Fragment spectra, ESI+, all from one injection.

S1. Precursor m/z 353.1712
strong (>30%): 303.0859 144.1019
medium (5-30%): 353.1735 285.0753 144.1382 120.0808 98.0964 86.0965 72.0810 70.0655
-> Best ion formula, uncertain: C17H25N2O6+. This scan alone may not settle the call. Elutes at 0.9 min.
Fragment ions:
m/z 70.0655 C4H8N+
m/z 72.0810 C4H10N+
m/z 86.0965 C5H12N+
m/z 98.0964 C6H12N+
m/z 120.0808 C8H10N+
m/z 144.1019 C7H14NO2+
m/z 144.1382 C8H18NO+
m/z 353.1735 precursor

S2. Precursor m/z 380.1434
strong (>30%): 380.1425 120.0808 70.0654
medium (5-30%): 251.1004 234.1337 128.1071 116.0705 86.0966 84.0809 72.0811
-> Mass differences fit C5H7NO3 to 251.1004. Small ions: 128.1071 C7H14NO+, 120.0808 C8H10N+, 116.0705 C5H10NO2+, 86.0966 C5H12N+, 84.0809 C5H10N+, 72.0811 C4H10N+, 70.0654 C4H8N+. Possible markers: 120.0808 (phenylalanine immonium), 86.0966 (leucine or isoleucine immonium), 84.0809 (lysine or pipecolate immonium). Ranked ion formulas (unconfirmed): C17H22N3O7+ (92% of fragment height). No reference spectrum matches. Elutes at 0.9 min.

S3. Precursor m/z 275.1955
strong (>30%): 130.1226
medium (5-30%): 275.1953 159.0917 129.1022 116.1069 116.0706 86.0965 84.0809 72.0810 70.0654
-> Ion C13H27N2O4+, likely [M+H]+ of C13H26N2O4; structure open. Elutes at 1.0 min.
Chance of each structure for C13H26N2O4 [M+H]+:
valinoctin A, CCCCCC(N)C(O)C(=O)NC(C(=O)O)C(C)C, p=0.21
CC(C)CCC(N)C(O)C(=O)NC(C(=O)O)C(C)C, p=0.04
not listed, p=0.75
Fragment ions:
m/z 70.0654 C4H8N+
m/z 72.0810 C4H10N+
m/z 84.0809 C5H10N+
m/z 86.0965 C5H12N+
m/z 116.0706 C5H10NO2+
m/z 116.1069 C6H14NO+
m/z 129.1022 C6H13N2O+
m/z 130.1226 C7H16NO+
m/z 159.0917 C10H11N2+
m/z 275.1953 precursor

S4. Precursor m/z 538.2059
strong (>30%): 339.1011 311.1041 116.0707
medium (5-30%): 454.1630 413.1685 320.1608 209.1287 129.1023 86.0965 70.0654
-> Ion C21H36N3O11S+, likely [M+H]+ of C21H35N3O11S; structure open. Elutes at 1.0 min.
Chance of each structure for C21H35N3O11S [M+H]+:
CSCCC(NC(=O)C(CCC(=O)O)NCC(=O)C(O)C(O)C(O)CO)C(=O)N1CCCC1C(=O)O (in silico), p=0.21
not listed, p=0.79
Fragment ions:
m/z 70.0654 C4H8N+
m/z 86.0965 C5H12N+
m/z 116.0707 C5H10NO2+
m/z 129.1023 C6H13N2O+
m/z 209.1287 C11H17N2O2+
m/z 320.1608 C16H22N3O4+
m/z 413.1685 C19H27NO9+•
m/z 454.1630 C20H28N3O7S+ (loss of CH8O4)

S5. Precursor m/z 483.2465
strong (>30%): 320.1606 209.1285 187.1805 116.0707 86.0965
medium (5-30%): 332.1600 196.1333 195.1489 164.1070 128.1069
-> Best ion formula, uncertain: C22H35N4O8+. Elutes at 1.0 min.
Fragment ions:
m/z 86.0965 C5H12N+
m/z 116.0707 C5H10NO2+
m/z 128.1069 C7H14NO+
m/z 164.1070 C10H14NO+
m/z 187.1805 C10H23N2O+
m/z 195.1489 C11H19N2O+
m/z 196.1333 C11H18NO2+
m/z 209.1285 C11H17N2O2+
m/z 320.1606 C16H22N3O4+
m/z 332.1600 C17H22N3O4+

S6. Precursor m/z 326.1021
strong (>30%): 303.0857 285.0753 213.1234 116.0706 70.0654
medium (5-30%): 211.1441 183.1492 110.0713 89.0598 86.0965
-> Small ions: 116.0706 C5H10NO2+, 89.0598 C4H9O2+, 86.0965 C5H12N+, 70.0654 C4H8N+. Possible markers: 86.0965 (leucine or isoleucine immonium), 70.0654 (proline immonium). No confident formula. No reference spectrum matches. Elutes at 1.0 min.

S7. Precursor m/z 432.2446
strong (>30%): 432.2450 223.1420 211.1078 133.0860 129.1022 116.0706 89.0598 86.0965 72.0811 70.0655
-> Small ions: 129.1022 C6H13N2O+, 116.0706 C5H10NO2+, 89.0598 C4H9O2+, 86.0965 C5H12N+, 72.0811 C4H10N+, 70.0655 C4H8N+. Possible markers: 89.0598 (polyethylene glycol unit), 86.0965 (leucine or isoleucine immonium), 70.0655 (proline immonium). Ranked ion formulas (unconfirmed): C18H34N5O7+ (100% of fragment height). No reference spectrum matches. Elutes at 1.0 min.

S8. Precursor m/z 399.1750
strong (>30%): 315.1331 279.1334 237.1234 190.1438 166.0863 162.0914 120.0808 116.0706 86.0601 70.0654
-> Ion C18H27N2O8+, likely [M+H]+ of C18H26N2O8; structure open. Elutes at 1.0 min.
Chance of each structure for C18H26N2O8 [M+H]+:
CC(NC1OC(CO)C(O)C(O)C1O)C(=O)NC(Cc1ccccc1)C(=O)O (in silico), p=0.12
not listed, p=0.88
Fragment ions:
m/z 70.0654 C4H8N+
m/z 86.0601 C4H8NO+
m/z 116.0706 C5H10NO2+
m/z 120.0808 C8H10N+
m/z 162.0914 C10H12NO+
m/z 166.0863 C9H12NO2+
m/z 190.1438 C9H20NO3+
m/z 237.1234 C12H17N2O3+
m/z 279.1334 C14H19N2O4+
m/z 315.1331 C17H19N2O4+ (loss of CH8O4)

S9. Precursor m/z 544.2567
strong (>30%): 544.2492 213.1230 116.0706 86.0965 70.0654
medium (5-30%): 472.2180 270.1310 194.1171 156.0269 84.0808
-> Small ions: 116.0706 C5H10NO2+, 86.0965 C5H12N+, 84.0808 C5H10N+, 70.0654 C4H8N+. Possible markers: 86.0965 (leucine or isoleucine immonium), 84.0808 (lysine or pipecolate immonium), 70.0654 (proline immonium). No confident formula. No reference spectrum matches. Elutes at 1.0 min.

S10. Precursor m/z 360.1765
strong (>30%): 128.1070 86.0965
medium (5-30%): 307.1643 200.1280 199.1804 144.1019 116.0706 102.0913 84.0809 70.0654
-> Ranked ion formulas (unconfirmed): C15H26N3O7+ (91% of fragment height). If right, neutral C15H25N3O7, [M+H]+. Assuming C15H26N3O7+: fragments: 200.1280 C10H18NO3+, 199.1804 C11H23N2O+, 144.1019 C7H14NO2+, 128.1070 C7H14NO+, 116.0706 C5H10NO2+, 102.0913 C5H12NO+, 86.0965 C5H12N+, 84.0809 C5H10N+, 70.0654 C4H8N+. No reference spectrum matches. Elutes at 1.1 min.

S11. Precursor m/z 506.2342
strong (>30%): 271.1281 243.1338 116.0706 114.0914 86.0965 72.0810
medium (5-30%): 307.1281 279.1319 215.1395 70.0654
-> Ion C21H36N3O11+, likely [M+H]+ of C21H35N3O11; structure open. This scan alone may not settle the call. Elutes at 1.1 min.
Fragment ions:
m/z 70.0654 C4H8N+
m/z 72.0810 C4H10N+
m/z 86.0965 C5H12N+
m/z 114.0914 C6H12NO+
m/z 116.0706 C5H10NO2+
m/z 215.1395 C10H19N2O3+
m/z 243.1338 C11H19N2O4+
m/z 271.1281 C12H19N2O5+

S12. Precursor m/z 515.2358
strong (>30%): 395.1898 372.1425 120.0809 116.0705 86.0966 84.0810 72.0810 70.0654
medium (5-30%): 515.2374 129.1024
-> Small ions: 129.1024 C6H13N2O+, 120.0809 C8H10N+, 116.0705 C5H10NO2+, 86.0966 C5H12N+, 84.0810 C5H10N+, 72.0810 C4H10N+, 70.0654 C4H8N+. Possible markers: 120.0809 (phenylalanine immonium), 86.0966 (leucine or isoleucine immonium), 84.0810 (lysine or pipecolate immonium). No confident formula. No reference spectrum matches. Elutes at 1.1 min.

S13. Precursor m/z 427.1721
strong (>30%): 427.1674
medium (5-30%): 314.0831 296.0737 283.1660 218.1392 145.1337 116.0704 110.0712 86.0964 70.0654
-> Small ions: 145.1337 C7H17N2O+, 116.0704 C5H10NO2+, 110.0712 C5H8N3+, 86.0964 C5H12N+, 70.0654 C4H8N+. Possible markers: 110.0712 (histidine immonium), 86.0964 (leucine or isoleucine immonium), 70.0654 (proline immonium). No confident formula. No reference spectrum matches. Elutes at 1.2 min.

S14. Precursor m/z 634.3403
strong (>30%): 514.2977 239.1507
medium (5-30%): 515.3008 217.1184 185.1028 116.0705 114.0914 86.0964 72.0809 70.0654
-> Small ions: 116.0705 C5H10NO2+, 114.0914 C6H12NO+, 86.0964 C5H12N+, 72.0809 C4H10N+, 70.0654 C4H8N+. Possible markers: 70.0654 (proline immonium). No confident formula. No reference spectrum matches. Elutes at 1.2 min.

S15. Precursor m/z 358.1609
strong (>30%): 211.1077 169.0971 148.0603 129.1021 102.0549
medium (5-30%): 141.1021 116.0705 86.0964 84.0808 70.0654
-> Best ion formula, uncertain: C15H24N3O7+. Another ion of the same compound would help confirm this. Elutes at 1.2 min.
Fragment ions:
m/z 70.0654 C4H8N+
m/z 84.0808 C5H10N+
m/z 86.0964 C5H12N+
m/z 102.0549 C4H8NO2+
m/z 116.0705 C5H10NO2+
m/z 129.1021 C6H13N2O+
m/z 141.1021 C7H13N2O+
m/z 148.0603 C5H10NO4+
m/z 169.0971 C8H13N2O2+
m/z 211.1077 C10H15N2O3+

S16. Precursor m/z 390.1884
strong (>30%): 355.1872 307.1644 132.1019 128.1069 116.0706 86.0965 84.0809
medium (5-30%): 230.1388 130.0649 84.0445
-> Ion C16H28N3O8+, likely [M+H]+ of C16H27N3O8; structure open. This scan alone may not settle the call. Elutes at 1.2 min.
Chance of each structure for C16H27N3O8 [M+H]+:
Glu-Glu-Leu, CC(C)CC(NC(=O)C(CCC(=O)O)NC(=O)C(N)CCC(=O)O)C(=O)O, p=0.25
Glu-Glu-Ile, CCC(C)C(NC(=O)C(CCC(=O)O)NC(=O)C(N)CCC(=O)O)C(=O)O, p=0.07
not listed, p=0.68
Fragment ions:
m/z 84.0445 C4H6NO+
m/z 84.0809 C5H10N+
m/z 86.0965 C5H12N+
m/z 116.0706 C5H10NO2+
m/z 128.1069 C7H14NO+
m/z 130.0649 C9H8N+
m/z 132.1019 C6H14NO2+
m/z 230.1388 C11H20NO4+

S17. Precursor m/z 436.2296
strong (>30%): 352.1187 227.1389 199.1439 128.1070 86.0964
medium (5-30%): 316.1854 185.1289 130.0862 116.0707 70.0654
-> Small ions: 130.0862 C6H12NO2+, 128.1070 C7H14NO+, 116.0707 C5H10NO2+, 86.0964 C5H12N+, 70.0654 C4H8N+. Possible markers: 86.0964 (leucine or isoleucine immonium), 70.0654 (proline immonium). No confident formula. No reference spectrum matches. Elutes at 1.3 min.

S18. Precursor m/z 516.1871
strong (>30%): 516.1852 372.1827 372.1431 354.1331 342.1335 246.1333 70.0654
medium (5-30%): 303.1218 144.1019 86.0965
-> Mass differences fit C6H10O5 to 354.1331. Small ions: 144.1019 C7H14NO2+, 86.0965 C5H12N+, 70.0654 C4H8N+. Possible markers: 86.0965 (leucine or isoleucine immonium), 70.0654 (proline immonium). No confident formula. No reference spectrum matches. Elutes at 1.3 min.

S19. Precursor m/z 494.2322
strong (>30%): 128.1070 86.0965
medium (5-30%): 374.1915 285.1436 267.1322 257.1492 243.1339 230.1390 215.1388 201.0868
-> Small ions: 128.1070 C7H14NO+, 86.0965 C5H12N+. Possible markers: 86.0965 (leucine or isoleucine immonium). No confident formula. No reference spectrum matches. Elutes at 1.3 min.

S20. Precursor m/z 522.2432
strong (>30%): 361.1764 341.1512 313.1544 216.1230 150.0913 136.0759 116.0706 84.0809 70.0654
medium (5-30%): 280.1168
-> Best ion formula, uncertain: C25H36N3O9+. Another ion of the same compound would help confirm this. Elutes at 1.5 min.
Fragment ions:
m/z 70.0654 C4H8N+
m/z 84.0809 C5H10N+
m/z 116.0706 C5H10NO2+
m/z 136.0759 C8H10NO+
m/z 150.0913 C9H12NO+
m/z 216.1230 C10H18NO4+
m/z 280.1168 C14H18NO5+
m/z 313.1544 C18H21N2O3+
m/z 341.1512 C22H19N3O+•
m/z 361.1764 C19H25N2O5+

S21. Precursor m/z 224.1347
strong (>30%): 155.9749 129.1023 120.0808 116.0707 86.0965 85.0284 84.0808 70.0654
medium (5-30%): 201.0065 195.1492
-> No confident formula. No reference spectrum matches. Elutes at 1.5 min.

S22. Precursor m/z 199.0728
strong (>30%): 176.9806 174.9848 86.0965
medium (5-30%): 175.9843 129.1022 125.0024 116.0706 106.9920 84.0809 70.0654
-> Small ions: 116.0706 C5H10NO2+, 84.0809 C5H10N+, 70.0654 C4H8N+. Possible markers: 84.0809 (lysine or pipecolate immonium), 70.0654 (proline immonium). No confident formula. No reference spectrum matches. Elutes at 1.5 min.

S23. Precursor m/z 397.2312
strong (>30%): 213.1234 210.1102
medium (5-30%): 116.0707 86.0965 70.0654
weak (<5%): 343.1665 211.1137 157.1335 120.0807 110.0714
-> Small ions: 116.0707 C5H10NO2+, 86.0965 C5H12N+, 70.0654 C4H8N+. Possible markers: 70.0654 (proline immonium). No confident formula. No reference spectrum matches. Elutes at 1.6 min.

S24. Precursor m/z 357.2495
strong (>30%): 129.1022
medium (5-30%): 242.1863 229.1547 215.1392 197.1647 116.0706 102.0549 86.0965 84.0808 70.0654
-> Tentatively Lys-Leu-Pro, CC(C)CC(NC(=O)C(N)CCCCN)C(=O)N1CCCC1C(=O)O or a related isomer (C17H32N4O4, [M+H]+). Likely class: Carboxylic acids and derivatives. Elutes at 1.6 min.
Chance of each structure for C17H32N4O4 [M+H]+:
Lys-Leu-Pro, CC(C)CC(NC(=O)C(N)CCCCN)C(=O)N1CCCC1C(=O)O, p=0.11
Lys-Ile-Pro, CCC(C)C(NC(=O)C(N)CCCCN)C(=O)N1CCCC1C(=O)O, p=0.11
not listed, p=0.78
Fragment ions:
m/z 70.0654 C4H8N+
m/z 84.0808 C5H10N+
m/z 86.0965 C5H12N+
m/z 102.0549 C4H8NO2+
m/z 116.0706 C5H10NO2+
m/z 129.1022 C6H13N2O+
m/z 197.1647 C11H21N2O+
m/z 215.1392 C10H19N2O3+
m/z 229.1547 C11H21N2O3+
m/z 242.1863 C12H24N3O2+

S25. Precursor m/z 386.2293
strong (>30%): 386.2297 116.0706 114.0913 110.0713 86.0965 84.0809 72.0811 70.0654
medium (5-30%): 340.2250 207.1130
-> Ion C18H32N3O6+, likely [M+H]+ of C18H31N3O6; structure open. This scan alone may not settle the call. Elutes at 1.6 min.
Fragment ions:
m/z 70.0654 C4H8N+
m/z 72.0811 C4H10N+
m/z 84.0809 C5H10N+
m/z 86.0965 C5H12N+
m/z 110.0713 C5H8N3+
m/z 114.0913 C6H12NO+
m/z 116.0706 C5H10NO2+
m/z 207.1130 C11H15N2O2+
m/z 386.2297 precursor

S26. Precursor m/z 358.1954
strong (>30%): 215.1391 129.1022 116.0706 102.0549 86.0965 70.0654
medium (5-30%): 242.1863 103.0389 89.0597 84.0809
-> Tentatively Ile-Glu-Pro, CCC(C)C(N)C(=O)NC(CCC(=O)O)C(=O)N1CCCC1C(=O)O or a related isomer (C16H27N3O6, [M+H]+). Elutes at 1.7 min.
Chance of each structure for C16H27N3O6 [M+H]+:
Ile-Glu-Pro, CCC(C)C(N)C(=O)NC(CCC(=O)O)C(=O)N1CCCC1C(=O)O, p=0.25
Leu-Glu-Pro, CC(C)CC(N)C(=O)NC(CCC(=O)O)C(=O)N1CCCC1C(=O)O, p=0.08
not listed, p=0.67
Fragment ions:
m/z 70.0654 C4H8N+
m/z 84.0809 C5H10N+
m/z 86.0965 C5H12N+
m/z 89.0597 C4H9O2+
m/z 102.0549 C4H8NO2+
m/z 103.0389 C4H7O3+
m/z 116.0706 C5H10NO2+
m/z 129.1022 C6H13N2O+
m/z 215.1391 C10H19N2O3+
m/z 242.1863 C12H24N3O2+

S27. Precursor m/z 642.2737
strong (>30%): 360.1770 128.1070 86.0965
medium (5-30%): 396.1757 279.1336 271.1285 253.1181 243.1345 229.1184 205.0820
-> Small ions: 128.1070 C7H14NO+, 86.0965 C5H12N+. Possible markers: 86.0965 (leucine or isoleucine immonium). No confident formula. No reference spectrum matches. Elutes at 1.8 min.

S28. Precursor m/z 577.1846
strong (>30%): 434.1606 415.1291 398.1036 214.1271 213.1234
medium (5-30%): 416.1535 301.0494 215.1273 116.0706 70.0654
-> Small ions: 116.0706 C5H10NO2+, 70.0654 C4H8N+. Possible markers: 70.0654 (proline immonium). Ranked ion formulas (unconfirmed): C27H33N2O10S+ (93% of fragment height). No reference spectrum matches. Elutes at 1.8 min.

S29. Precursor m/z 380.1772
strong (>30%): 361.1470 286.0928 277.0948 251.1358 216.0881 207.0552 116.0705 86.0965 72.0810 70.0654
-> Mass differences fit C5H7NO3 to 251.1358. Small ions: 116.0705 C5H10NO2+, 86.0965 C5H12N+, 72.0810 C4H10N+, 70.0654 C4H8N+. Possible markers: 86.0965 (leucine or isoleucine immonium), 70.0654 (proline immonium). No confident formula. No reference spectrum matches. Elutes at 1.9 min.

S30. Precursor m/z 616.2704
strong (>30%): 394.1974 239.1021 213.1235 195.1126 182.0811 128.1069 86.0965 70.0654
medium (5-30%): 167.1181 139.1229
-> Small ions: 167.1181 C9H15N2O+, 139.1229 C8H15N2+, 128.1069 C7H14NO+, 86.0965 C5H12N+, 70.0654 C4H8N+. Possible markers: 86.0965 (leucine or isoleucine immonium), 70.0654 (proline immonium). No confident formula. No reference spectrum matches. Elutes at 1.9 min.

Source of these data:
Species: Homo sapiens
Mass spectrometer: Q Exactive
Study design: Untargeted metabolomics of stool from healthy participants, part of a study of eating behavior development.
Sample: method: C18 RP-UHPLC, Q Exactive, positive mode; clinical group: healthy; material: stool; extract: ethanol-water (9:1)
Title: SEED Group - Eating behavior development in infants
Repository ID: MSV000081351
